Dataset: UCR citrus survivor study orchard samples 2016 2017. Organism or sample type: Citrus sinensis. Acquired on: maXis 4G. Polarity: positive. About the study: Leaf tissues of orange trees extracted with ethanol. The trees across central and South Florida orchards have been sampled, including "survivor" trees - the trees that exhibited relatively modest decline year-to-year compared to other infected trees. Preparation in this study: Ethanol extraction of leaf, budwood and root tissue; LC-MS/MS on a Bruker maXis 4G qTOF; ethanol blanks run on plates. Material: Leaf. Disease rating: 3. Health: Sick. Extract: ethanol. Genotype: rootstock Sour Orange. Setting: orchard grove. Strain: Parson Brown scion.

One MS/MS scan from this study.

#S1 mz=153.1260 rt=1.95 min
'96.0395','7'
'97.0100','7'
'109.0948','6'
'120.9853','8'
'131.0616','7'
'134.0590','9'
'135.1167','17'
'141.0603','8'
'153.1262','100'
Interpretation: Ion C10H17O+, likely [M+H]+ of C10H16O; structure open.
